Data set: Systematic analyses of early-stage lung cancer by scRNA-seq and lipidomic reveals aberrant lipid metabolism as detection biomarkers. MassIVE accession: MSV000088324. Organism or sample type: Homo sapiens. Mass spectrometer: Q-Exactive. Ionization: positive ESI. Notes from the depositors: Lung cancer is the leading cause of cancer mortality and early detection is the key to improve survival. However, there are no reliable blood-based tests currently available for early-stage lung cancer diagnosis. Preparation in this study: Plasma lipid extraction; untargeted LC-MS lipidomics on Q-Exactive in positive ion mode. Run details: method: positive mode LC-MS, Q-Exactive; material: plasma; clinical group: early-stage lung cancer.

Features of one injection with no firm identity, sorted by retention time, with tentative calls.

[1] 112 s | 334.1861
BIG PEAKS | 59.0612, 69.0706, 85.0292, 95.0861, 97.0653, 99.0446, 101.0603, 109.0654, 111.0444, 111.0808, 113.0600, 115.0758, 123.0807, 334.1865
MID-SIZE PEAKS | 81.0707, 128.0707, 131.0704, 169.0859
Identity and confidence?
Ion C15H28NO7+, likely [M+NH4]+ of C15H24O7; structure open.
Structure candidates for C15H24O7 [M+NH4]+, most likely first: CC1(C)OCC(C2OC(C)(C)OC2C2OC(C)(C)OC2=O)O1 11% | none of these 89%
Assigned peaks: 69.0706 C5H9+ | 81.0707 C6H9+ | 85.0292 C4H5O2+ | 95.0861 C7H11+ | 97.0653 C6H9O+ | 99.0446 C5H7O2+ | 101.0603 C5H9O2+ | 109.0654 C7H9O+ | 111.0444 C6H7O2+ | 111.0808 C7H11O+ | 113.0600 C6H9O2+ | 115.0758 C6H11O2+ | 123.0807 C8H11O+ | 131.0704 C6H11O3+ | 169.0859 C9H13O3+ (loss of C6H15NO4) | 334.1865 C15H28NO7+ precursor

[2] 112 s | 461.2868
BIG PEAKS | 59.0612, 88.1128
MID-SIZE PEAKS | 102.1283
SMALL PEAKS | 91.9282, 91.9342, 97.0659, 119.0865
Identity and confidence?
Ion formula probably C25H42NaO6+. This spectrum alone may not be enough to confirm it. Some main peaks are unassigned, so the spectrum may be mixed.

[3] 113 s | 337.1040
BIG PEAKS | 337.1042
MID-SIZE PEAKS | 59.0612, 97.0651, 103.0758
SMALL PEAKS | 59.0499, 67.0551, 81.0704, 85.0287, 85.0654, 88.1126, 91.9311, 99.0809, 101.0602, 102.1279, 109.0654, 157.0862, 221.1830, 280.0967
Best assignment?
Ion formula probably C15H22KO6+. This ion alone may not settle the call.
Assigned peaks: 59.0499 C3H7O+ | 67.0551 C5H7+ | 81.0704 C6H9+ | 85.0287 C4H5O2+ | 85.0654 C5H9O+ | 97.0651 C6H9O+ | 99.0809 C6H11O+ | 101.0602 C5H9O2+ | 103.0758 C5H11O2+ | 109.0654 C7H9O+ | 157.0862 C8H13O3+ (loss of C7H9KO3) | 337.1042 C15H22KO6+ precursor
